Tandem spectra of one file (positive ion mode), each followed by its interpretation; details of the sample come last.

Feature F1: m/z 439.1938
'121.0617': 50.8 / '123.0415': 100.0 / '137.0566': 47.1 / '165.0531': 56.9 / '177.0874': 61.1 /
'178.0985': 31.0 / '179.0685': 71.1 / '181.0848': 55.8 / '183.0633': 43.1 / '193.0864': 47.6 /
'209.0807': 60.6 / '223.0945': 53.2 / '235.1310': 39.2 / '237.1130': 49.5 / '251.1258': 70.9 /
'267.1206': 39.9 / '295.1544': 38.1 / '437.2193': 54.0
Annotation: Not annotated. It comes off at 10.4 min.

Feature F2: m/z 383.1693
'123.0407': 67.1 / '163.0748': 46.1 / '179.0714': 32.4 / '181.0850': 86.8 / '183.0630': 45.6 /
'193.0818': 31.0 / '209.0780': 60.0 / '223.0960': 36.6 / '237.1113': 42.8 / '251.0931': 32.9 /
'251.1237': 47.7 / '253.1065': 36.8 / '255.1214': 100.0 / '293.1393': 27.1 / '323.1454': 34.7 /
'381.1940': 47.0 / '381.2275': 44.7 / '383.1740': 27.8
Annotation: Ion formula probably C17H28NaO8+. This scan alone may not settle the call. It comes off at 10.5 min.

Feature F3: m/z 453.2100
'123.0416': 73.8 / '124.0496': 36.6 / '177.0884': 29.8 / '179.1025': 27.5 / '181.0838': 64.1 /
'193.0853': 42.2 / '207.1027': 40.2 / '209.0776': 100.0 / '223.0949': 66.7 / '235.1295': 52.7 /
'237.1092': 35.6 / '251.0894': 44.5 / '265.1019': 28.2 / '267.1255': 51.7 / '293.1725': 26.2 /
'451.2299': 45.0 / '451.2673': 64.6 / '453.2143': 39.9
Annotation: Ion formula probably C21H34NaO9+. This scan alone may not settle the call. It comes off at 10.7 min.

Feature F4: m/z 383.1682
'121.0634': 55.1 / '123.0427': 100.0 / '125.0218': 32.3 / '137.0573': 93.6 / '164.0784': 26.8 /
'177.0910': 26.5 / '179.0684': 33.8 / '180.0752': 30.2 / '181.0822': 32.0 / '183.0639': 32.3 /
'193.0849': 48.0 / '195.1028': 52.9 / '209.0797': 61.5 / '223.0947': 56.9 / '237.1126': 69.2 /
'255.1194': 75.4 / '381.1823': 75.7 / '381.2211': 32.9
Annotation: C17H28NaO8+; most likely C17H28O8 as [M+Na]+. No structure assigned. This scan alone may not settle the call. Estimated probability 0.83. It comes off at 10.0 min.
Assigned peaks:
  237.1126: C13H17O4+
  223.0947: C10H16NaO4+
  209.0797: C9H14NaO4+
  195.1028: C11H15O3+
  193.0849: C9H14NaO3+
  183.0639: C7H12NaO4+
  179.0684: C8H12NaO3+
  177.0910: C11H13O2+
  137.0573: C6H10NaO2+
  125.0218: C4H6NaO3+
  121.0634: C6H10NaO+

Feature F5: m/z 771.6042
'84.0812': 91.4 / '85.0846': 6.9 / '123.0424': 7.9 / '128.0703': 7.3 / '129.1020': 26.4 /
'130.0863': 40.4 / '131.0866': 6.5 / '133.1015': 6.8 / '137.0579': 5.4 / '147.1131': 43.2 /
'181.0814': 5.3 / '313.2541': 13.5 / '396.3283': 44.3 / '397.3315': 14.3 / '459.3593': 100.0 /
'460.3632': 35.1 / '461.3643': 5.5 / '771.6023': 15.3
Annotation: Small ions: 147.1131 C6H15N2O2+, 133.1015 C10H13+, 130.0863 C6H12NO2+, 84.0812 C5H10N+. Possible markers: 84.0812 (lysine or pipecolate immonium). It comes off at 10.1 min.

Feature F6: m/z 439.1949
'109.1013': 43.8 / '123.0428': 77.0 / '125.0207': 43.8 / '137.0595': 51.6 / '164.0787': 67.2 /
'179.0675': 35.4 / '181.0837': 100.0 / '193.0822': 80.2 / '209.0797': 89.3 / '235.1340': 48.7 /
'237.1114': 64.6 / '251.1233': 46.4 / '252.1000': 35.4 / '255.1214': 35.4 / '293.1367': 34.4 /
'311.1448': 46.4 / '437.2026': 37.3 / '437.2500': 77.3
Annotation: Mass differences fit C6H10O4 to 293.1367. Small ions: 109.1013 C8H13+. It comes off at 9.8 min.

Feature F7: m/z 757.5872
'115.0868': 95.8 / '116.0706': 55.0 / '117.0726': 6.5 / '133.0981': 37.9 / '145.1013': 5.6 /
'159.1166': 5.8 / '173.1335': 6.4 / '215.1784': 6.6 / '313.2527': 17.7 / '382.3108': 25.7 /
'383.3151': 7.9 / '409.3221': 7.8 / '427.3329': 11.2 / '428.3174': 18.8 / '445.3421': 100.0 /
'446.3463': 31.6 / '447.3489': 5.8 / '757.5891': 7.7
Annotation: Small ions: 173.1335 C13H17+, 145.1013 C11H13+, 133.0981 C5H13N2O2+, 116.0706 C5H10NO2+, 115.0868 C5H11N2O+. It comes off at 10.1 min.

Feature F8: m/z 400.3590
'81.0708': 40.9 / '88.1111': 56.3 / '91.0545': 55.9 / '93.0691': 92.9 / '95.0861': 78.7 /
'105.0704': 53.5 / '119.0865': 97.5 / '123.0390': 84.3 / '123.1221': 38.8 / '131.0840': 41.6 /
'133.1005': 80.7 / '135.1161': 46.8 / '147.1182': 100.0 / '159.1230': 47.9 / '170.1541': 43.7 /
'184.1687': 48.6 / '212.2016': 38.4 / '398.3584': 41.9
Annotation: [M+H]+ of C27H45NO; a weak lead is amylamine-C22:5, CCC=CCC=CCC=CCC=CCC=CCCCCCC(=O)NCCCCC or something close to it. It comes off at 9.5 min.

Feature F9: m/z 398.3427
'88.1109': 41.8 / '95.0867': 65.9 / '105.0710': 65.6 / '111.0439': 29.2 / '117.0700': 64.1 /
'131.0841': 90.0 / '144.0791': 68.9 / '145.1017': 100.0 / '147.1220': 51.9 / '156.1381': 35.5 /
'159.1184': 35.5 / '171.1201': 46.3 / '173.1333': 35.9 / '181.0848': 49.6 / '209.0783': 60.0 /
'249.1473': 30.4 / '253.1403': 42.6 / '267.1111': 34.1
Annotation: [M+H]+ of C27H43NO; a weak lead is amylamine-C22:6, CCC=CCC=CCC=CCC=CCC=CCC=CCCC(=O)NCCCCC or something close to it. It comes off at 9.1 min.

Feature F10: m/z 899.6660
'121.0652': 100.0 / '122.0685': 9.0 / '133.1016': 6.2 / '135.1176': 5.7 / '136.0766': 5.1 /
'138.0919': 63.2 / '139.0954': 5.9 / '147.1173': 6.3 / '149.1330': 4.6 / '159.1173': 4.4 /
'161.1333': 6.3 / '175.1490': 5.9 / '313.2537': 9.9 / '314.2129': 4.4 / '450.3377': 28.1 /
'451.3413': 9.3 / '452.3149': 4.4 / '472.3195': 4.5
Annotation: Small ions: 161.1333 C12H17+, 147.1173 C11H15+, 138.0919 C8H12NO+, 136.0766 C8H10NO+, 135.1176 C10H15+, 133.1016 C10H13+, 121.0652 C8H9O+. It comes off at 8.4 min.

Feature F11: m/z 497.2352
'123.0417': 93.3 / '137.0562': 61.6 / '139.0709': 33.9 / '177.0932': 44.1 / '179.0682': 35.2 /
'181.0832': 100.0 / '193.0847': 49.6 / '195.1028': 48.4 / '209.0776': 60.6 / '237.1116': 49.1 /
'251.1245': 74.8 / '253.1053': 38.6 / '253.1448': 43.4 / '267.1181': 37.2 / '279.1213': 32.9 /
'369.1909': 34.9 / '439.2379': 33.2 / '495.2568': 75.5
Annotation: C23H38NaO10+; most likely C23H38O10 as [M+Na]+. No structure assigned. This scan alone may not settle the call. Estimated probability 0.81. It comes off at 10.2 min.
Assigned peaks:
  279.1213: C13H20NaO5+
  267.1181: C21H15+
  253.1448: C14H21O4+
  253.1053: C11H18NaO5+
  195.1028: C11H15O3+
  193.0847: C9H14NaO3+
  181.0832: C8H14NaO3+
  179.0682: C8H12NaO3+

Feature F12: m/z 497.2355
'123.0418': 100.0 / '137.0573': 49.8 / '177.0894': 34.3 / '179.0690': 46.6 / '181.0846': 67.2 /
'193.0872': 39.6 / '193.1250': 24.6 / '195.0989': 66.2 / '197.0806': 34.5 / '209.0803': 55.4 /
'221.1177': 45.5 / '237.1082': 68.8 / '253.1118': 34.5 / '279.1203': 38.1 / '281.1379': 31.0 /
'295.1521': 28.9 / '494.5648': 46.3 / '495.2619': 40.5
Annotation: Ion formula probably C23H38NaO10+. This scan alone may not settle the call. Estimated probability 0.53. It comes off at 10.1 min.
Assigned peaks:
  295.1521: C14H24NaO5+
  279.1203: C13H20NaO5+
  221.1177: C13H17O3+
  197.0806: C10H13O4+
  195.0989: C9H16NaO3+
  193.0872: C11H13O3+
  181.0846: C8H14NaO3+
  179.0690: C8H12NaO3+
  177.0894: C9H14NaO2+
  137.0573: C6H10NaO2+

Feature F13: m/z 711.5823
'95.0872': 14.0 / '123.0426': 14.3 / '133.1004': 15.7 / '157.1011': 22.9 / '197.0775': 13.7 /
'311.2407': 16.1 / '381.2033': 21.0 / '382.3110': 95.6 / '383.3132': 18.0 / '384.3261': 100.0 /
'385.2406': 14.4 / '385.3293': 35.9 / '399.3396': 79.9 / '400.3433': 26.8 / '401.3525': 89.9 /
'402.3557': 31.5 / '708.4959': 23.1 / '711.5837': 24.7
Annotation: Small ions: 157.1011 C12H13+. It comes off at 9.8 min.

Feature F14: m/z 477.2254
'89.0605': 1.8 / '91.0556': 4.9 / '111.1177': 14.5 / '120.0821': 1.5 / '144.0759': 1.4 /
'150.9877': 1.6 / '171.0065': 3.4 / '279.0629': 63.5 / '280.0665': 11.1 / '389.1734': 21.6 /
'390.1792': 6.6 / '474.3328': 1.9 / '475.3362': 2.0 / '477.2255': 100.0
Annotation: [M+Na]+ of C27H34O6; a weak lead is CC(C)C(=O)OCC(C)(C)C(OC(=O)c1ccccc1C(=O)OCc1ccccc1)C(C)C or something close to it. Likely class: Benzene and substituted derivatives. Estimated probability 0.55. It comes off at 8.5 min.
Assigned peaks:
  477.2255: C27H34NaO6+ (precursor)
  389.1734: C23H26NaO4+ (loss of C4H8O2)
  279.0629: C15H12NaO4+
  111.1177: C8H15+
Structure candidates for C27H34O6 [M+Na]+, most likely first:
  55% CC(C)C(=O)OCC(C)(C)C(OC(=O)c1ccccc1C(=O)OCc1ccccc1)C(C)C
  8% CCCC(=O)OCC(C)(C)C(OC(=O)c1ccccc1C(=O)OCc1ccccc1)C(C)C
  3% CC(C)C(=O)OC(C(C)C)C(C)(C)COC(=O)c1ccccc1C(=O)OCc1ccccc1 (in silico)
  34% something else

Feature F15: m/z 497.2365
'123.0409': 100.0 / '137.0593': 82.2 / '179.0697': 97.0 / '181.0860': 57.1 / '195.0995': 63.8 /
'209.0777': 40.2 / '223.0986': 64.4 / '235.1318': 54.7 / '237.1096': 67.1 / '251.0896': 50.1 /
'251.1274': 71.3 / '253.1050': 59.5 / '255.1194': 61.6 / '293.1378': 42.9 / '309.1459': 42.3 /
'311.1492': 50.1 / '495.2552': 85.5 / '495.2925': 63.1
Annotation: The ion is C23H38NaO10+. This scan alone may not settle the call. It comes off at 10.3 min.

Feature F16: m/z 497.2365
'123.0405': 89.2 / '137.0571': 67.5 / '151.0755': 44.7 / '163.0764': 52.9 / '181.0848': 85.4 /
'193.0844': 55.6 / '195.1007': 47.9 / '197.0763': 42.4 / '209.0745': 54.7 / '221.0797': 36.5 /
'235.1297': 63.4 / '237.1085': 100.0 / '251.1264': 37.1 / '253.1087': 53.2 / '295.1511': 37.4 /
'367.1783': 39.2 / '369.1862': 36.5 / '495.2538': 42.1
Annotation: C23H38NaO10+; most likely C23H38O10 as [M+Na]+. No structure assigned. This scan alone may not settle the call. Estimated probability 0.87. It comes off at 10.5 min.
Assigned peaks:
  253.1087: C13H17O5+
  251.1264: C12H20NaO4+
  221.0797: C10H14NaO4+
  195.1007: C9H16NaO3+
  193.0844: C9H14NaO3+
  181.0848: C8H14NaO3+
  163.0764: C10H11O2+
  151.0755: C9H11O2+
  137.0571: C6H10NaO2+

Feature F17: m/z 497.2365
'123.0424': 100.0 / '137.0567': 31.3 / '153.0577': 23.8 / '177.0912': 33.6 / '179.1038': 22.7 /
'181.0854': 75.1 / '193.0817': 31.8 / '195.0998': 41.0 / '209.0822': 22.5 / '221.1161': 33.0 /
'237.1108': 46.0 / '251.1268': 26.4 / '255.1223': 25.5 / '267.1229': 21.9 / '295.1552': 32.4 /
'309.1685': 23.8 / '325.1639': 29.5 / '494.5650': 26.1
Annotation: C23H38NaO10+; most likely C23H38O10 as [M+Na]+. No structure assigned. This scan alone may not settle the call. Estimated probability 0.83. It comes off at 10.4 min.
Assigned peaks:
  325.1639: C15H26NaO6+
  309.1685: C15H26NaO5+
  295.1552: C16H23O5+
  267.1229: C14H19O5+
  251.1268: C12H20NaO4+
  237.1108: C11H18NaO4+
  221.1161: C11H18NaO3+
  209.0822: C11H13O4+
  195.0998: C9H16NaO3+
  177.0912: C11H13O2+

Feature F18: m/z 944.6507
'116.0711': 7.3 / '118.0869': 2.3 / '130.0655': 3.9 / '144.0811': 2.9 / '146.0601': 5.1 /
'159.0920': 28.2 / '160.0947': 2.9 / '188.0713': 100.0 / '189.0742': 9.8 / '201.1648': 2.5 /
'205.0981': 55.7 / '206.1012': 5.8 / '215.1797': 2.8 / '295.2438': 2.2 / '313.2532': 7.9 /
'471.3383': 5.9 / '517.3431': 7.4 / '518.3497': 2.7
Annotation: Small ions: 159.0920 C10H11N2+, 146.0601 C9H8NO+, 116.0711 C5H10NO2+. Possible markers: 159.0920 (tryptophan immonium). It comes off at 8.4 min.

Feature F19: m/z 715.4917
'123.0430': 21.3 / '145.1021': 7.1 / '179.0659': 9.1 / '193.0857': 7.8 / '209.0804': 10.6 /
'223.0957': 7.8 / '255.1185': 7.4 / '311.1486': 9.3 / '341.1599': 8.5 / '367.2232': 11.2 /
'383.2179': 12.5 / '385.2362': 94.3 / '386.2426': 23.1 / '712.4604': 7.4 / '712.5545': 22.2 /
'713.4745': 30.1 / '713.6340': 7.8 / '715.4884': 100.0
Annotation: Small ions: 145.1021 C11H13+. It comes off at 9.4 min.

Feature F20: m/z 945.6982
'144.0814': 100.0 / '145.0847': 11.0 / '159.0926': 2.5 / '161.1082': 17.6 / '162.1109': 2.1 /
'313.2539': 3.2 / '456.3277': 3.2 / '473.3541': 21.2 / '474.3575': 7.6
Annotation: Ion formula probably C64H89N4O2+. This ion alone may not settle the call. Estimated probability 0.56. It comes off at 8.9 min.
Assigned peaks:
  473.3541: C32H45N2O+
  161.1082: C10H13N2+
  144.0814: C10H10N+

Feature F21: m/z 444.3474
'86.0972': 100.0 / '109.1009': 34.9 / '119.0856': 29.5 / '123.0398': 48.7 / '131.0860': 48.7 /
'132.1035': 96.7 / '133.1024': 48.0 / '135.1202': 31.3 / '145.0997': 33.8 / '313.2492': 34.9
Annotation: C28H46NO3+; most likely C28H45NO3 as [M+H]+. No structure assigned. Estimated probability 0.85. It comes off at 8.7 min.
Assigned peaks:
  133.1024: C10H13+
  131.0860: C10H11+
  119.0856: C9H11+
  109.1009: C8H13+
  86.0972: C5H12N+

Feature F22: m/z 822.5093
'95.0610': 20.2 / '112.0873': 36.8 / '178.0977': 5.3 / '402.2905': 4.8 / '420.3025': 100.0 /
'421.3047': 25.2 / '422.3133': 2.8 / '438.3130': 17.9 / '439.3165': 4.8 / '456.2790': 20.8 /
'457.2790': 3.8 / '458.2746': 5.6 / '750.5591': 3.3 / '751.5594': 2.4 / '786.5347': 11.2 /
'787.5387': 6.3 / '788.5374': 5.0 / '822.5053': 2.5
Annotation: Mass differences fit HCl to 786.5347. Small ions: 112.0873 C5H10N3+, 95.0610 C5H7N2+. It comes off at 9.0 min.

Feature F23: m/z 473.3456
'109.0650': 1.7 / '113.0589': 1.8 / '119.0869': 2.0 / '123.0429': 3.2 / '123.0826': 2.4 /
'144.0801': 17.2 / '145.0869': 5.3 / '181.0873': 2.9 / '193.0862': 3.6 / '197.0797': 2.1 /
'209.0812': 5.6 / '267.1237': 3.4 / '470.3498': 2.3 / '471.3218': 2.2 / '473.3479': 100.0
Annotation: Small ions: 145.0869 C7H13O3+, 109.0650 C7H9O+. It comes off at 10.0 min.

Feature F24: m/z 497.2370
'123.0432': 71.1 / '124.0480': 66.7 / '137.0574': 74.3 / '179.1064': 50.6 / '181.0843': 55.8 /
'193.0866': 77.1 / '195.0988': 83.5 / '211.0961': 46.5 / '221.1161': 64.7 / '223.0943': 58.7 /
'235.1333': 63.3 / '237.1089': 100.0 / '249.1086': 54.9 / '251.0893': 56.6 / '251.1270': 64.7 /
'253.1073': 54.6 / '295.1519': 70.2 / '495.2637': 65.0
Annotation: C23H38NaO10+; most likely C23H38O10 as [M+Na]+. No structure assigned. This scan alone may not settle the call. Estimated probability 0.87. It comes off at 10.6 min.
Assigned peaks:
  295.1519: C14H24NaO5+
  253.1073: C13H17O5+
  251.1270: C12H20NaO4+
  251.0893: C11H16NaO5+
  235.1333: C14H19O3+
  223.0943: C10H16NaO4+
  221.1161: C11H18NaO3+
  193.0866: C11H13O3+
  181.0843: C8H14NaO3+
  179.1064: C11H15O2+
  137.0574: C6H10NaO2+

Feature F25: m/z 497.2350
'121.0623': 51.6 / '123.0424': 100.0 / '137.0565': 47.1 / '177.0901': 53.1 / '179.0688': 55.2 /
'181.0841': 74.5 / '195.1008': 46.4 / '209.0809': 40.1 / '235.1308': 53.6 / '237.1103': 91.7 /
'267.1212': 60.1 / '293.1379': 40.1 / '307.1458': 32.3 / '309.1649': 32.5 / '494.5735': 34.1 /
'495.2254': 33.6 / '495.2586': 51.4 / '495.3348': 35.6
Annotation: Ion formula probably C23H38NaO10+. Estimated probability 0.67. It comes off at 10.1 min.
Assigned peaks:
  293.1379: C14H22NaO5+
  267.1212: C12H20NaO5+
  237.1103: C11H18NaO4+
  235.1308: C12H20NaO3+
  209.0809: C11H13O4+
  195.1008: C9H16NaO3+
  181.0841: C8H14NaO3+
  179.0688: C8H12NaO3+
  177.0901: C9H14NaO2+
  121.0623: C6H10NaO+

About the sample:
Acquired on: maXis
Study design: Crude synthetic mixtures of N-acyl amides, made with fatty acids of different chain lengths and unsaturation, were analysed by LC-MS/MS. The spectra serve as reference standards for reverse metabolomics searches of public datasets. There is no biological comparison.
Material: synthetic N-acyl amide mixture from C22:5 fatty acid
Method: LC-MS/MS positive mode, maXis Q-ToF
Run type: standard
Study: Synthetic mixtures of acyl amides
